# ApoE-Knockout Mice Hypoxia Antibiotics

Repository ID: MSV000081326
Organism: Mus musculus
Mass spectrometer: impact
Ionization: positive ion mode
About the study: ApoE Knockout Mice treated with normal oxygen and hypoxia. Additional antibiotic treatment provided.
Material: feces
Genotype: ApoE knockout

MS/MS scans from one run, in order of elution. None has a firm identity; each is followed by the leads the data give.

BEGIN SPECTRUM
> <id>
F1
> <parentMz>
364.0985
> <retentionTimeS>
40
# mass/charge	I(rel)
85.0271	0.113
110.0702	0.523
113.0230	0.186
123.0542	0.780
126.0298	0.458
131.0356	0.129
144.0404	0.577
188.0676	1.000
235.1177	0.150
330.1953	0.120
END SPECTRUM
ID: Likely formula C12H17N3O10 ([M+H]+, ion C12H18N3O10+). This scan alone may not settle the call. Confidence 0.71.
Assigned peaks: 144.0404 C4H6N3O3+; 131.0356 C8H5NO+•; 126.0298 C4H4N3O2+; 113.0230 C5H5O3+; 110.0702 C5H8N3+
Ranked candidates for C12H17N3O10 [M+H]+: O=C(O)C1OC(OCCn2c([N+](=O)[O-])cnc2CO)C(O)C(O)C1O, p=25%; O=C(O)C1OC(OCc2ncc([N+](=O)[O-])n2CCO)C(O)C(O)C1O (in silico), p=4%; something else, p=71%

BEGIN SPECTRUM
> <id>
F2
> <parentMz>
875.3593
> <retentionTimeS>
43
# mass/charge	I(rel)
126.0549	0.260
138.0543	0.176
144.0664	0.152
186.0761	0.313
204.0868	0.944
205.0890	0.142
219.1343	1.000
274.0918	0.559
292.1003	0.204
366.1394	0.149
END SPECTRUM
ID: Best ion formula, uncertain: C34H59N4O22+. Confidence 0.58.
Assigned peaks: 366.1394 C14H24NO10+; 292.1003 C9H16N4O7+•; 274.0918 C11H16NO7+; 219.1343 C9H19N2O4+; 204.0868 C8H14NO5+; 186.0761 C8H12NO4+; 144.0664 C6H10NO3+; 138.0543 C7H8NO2+; 126.0549 C6H8NO2+

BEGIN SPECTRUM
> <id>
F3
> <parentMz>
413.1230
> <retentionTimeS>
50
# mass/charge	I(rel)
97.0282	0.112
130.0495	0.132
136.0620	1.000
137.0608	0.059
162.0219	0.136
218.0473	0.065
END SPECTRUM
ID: Likely formula C15H20N6O6S ([M+H]+, ion C15H21N6O6S+). Confidence 0.71.
Assigned peaks: 162.0219 C5H8NO3S+; 136.0620 C5H6N5+; 130.0495 C5H8NO3+; 97.0282 C5H5O2+
Ranked candidates for C15H20N6O6S [M+H]+: CC(=O)NC(CSCC1OC(n2cnc3c(N)ncnc32)C(O)C1O)C(=O)O (in silico), p=21%; something else, p=79%
